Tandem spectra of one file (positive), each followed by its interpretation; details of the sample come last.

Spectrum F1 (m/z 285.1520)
peak 91.054 / 6 C7H7+
peak 93.070 / 3 C7H9+
peak 97.065 / 4 C6H9O+
peak 117.070 / 3 C9H9+
peak 119.086 / 15 C9H11+
peak 131.086 / 3 C10H11+
peak 133.101 / 2 C10H13+
peak 149.096 / 3 C10H13O+
peak 152.066 / 3 C9H12S+•
peak 159.117 / 4 C12H15+
peak 177.128 / 4 C12H17O+
peak 195.138 / 4 C12H19O2+ loss of C3H6OS
peak 225.131 / 14 C13H21OS+ loss of C2H4O2
peak 285.152 / 100 C15H25O3S+ (precursor)
Call: Best ion formula, uncertain: C15H25O3S+. Elutes at 224 s.

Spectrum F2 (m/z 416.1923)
peak 89.060 / 72 C4H9O2+
peak 99.044 / 46 C5H7O2+
peak 103.039 / 58 C4H7O3+
peak 133.086 / 37 C6H13O3+
peak 317.102 / 55 C17H17O6+ loss of C2H13NO3
peak 317.139 / 46 C18H21O5+ loss of CH9NO4
peak 335.113 / 71 C17H19O7+ loss of C2H11NO2
peak 345.134 / 44 C19H21O6+ loss of H9NO3
peak 353.123 / 44 C17H21O8+ loss of C2H9NO
peak 363.107 / 71
peak 363.145 / 67 C19H23O7+ loss of 2 H2O + NH3
peak 381.118 / 100
peak 381.156 / 52
peak 399.123 / 38
Call: C19H30NO9+; most likely C19H26O9 as [M+NH4]+. No structure assigned. Elutes at 221 s.

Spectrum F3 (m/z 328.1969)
peak 87.044 / 50 C4H7O2+
peak 89.060 / 100 C4H9O2+
peak 117.055 / 63 C5H9O3+
peak 131.070 / 14 C6H11O3+
peak 133.086 / 60 C6H13O3+
peak 161.081 / 5 C7H13O4+
peak 175.097 / 19 C8H15O4+
peak 177.112 / 18 C8H17O4+
peak 263.149 / 6 C12H23O6+ loss of CH7NO2
peak 283.175 / 41 C12H27O7+ loss of CH3NO
peak 293.102 / 8
peak 293.139 / 5
peak 311.116 / 6
peak 311.173 / 15
Call: [M+NH4]+ of C13H26O8; a weak lead is O=COCCOCCOCCOCCOCCOCCO or something close to it. Elutes at 215 s.
Ranked candidates for C13H26O8 [M+NH4]+: O=COCCOCCOCCOCCOCCOCCO: 0.35; COC(=O)COCCOCCOCCOCCOCCO: 0.04; not listed: 0.61

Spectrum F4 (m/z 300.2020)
peak 87.044 / 100 C4H7O2+
peak 89.060 / 16 C4H9O2+
peak 103.075 / 3
peak 131.070 / 27 C6H11O3+
peak 133.086 / 6 C6H13O3+
peak 165.112 / 2
peak 175.097 / 7
peak 177.112 / 4
peak 219.123 / 21 C10H19O5+ loss of C2H11NO2
peak 237.133 / 5 C10H21O6+ loss of C2H9NO
peak 251.149 / 4 C11H23O6+ loss of CH7NO
peak 265.107 / 2
peak 269.160 / 3
peak 283.117 / 2
Call: Tentatively Hexaethylene glycol, OCCOCCOCCOCCOCCOCCO (C12H26O7, [M+NH4]+). Elutes at 213 s.
Ranked candidates for C12H26O7 [M+NH4]+: Hexaethylene glycol, OCCOCCOCCOCCOCCOCCO: 0.60; not listed: 0.40

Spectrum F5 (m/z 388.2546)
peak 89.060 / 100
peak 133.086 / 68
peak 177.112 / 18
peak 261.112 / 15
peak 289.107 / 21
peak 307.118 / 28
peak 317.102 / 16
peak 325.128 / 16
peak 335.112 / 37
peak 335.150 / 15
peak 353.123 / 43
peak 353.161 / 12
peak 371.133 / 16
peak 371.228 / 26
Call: Tentatively Octaethylene glycol, OCCOCCOCCOCCOCCOCCOCCOCCO (C16H34O9, [M+NH4]+). Much of the strong signal is not assigned to this ion. Elutes at 214 s.

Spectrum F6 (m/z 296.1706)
peak 87.044 / 38 C4H7O2+
peak 89.060 / 45 C4H9O2+
peak 103.039 / 100 C4H7O3+
peak 103.075 / 7 C5H11O2+
peak 131.070 / 30 C6H11O3+
peak 133.086 / 17 C6H13O3+
peak 147.065 / 12 C6H11O4+
peak 175.097 / 14 C8H15O4+
peak 177.112 / 13 C8H17O4+
peak 191.092 / 10 C8H15O5+
peak 251.149 / 12 C11H23O6+ loss of CH3NO
peak 269.160 / 9 C11H25O7+ loss of HCN
peak 278.104 / 8
peak 279.145 / 27 C12H23O7+ loss of NH3
Call: Tentatively 1,4,7,10,13,16-hexaoxacyclooctadecan-2-one, O=C1COCCOCCOCCOCCOCCO1 (C12H22O7, [M+NH4]+). Elutes at 213 s.
Ranked candidates for C12H22O7 [M+NH4]+: 1,4,7,10,13,16-hexaoxacyclooctadecan-2-one, O=C1COCCOCCOCCOCCOCCO1: 0.66; not listed: 0.34

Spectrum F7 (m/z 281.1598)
peak 87.044 / 100 C4H7O2+
peak 89.060 / 4 C4H9O2+
peak 96.081 / 3
peak 122.060 / 4
peak 124.076 / 8
peak 127.076 / 3
peak 133.086 / 3
peak 207.078 / 3
peak 208.133 / 5
peak 236.128 / 5
peak 249.125 / 3
peak 253.155 / 5
peak 263.139 / 4
peak 264.124 / 6
Call: Best ion formula, uncertain: C12H25O7+. Elutes at 217 s.

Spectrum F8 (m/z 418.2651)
peak 87.044 / 89 C4H7O2+
peak 89.060 / 100 C4H9O2+
peak 103.075 / 10 C5H11O2+
peak 131.070 / 35 C6H11O3+
peak 133.086 / 69 C6H13O3+
peak 175.097 / 19 C8H15O4+
peak 177.112 / 19 C8H17O4+
peak 301.107 / 8
peak 319.118 / 15
peak 327.202 / 19 C14H31O8+ loss of C3H9NO2
peak 337.128 / 17
peak 347.113 / 11
peak 365.123 / 21
peak 383.134 / 19
Call: C17H40NO10+; most likely C17H36O10 as [M+NH4]+. No structure assigned. Elutes at 216 s.
Ranked candidates for C17H36O10 [M+NH4]+: COC(O)COCCOCCOCCOCCOCCOCCOCCO: 0.27; not listed: 0.73

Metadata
Source given for the study: Ocean Environmental Samples
MS platform: Q Exactive
Method: Q Exactive
Title: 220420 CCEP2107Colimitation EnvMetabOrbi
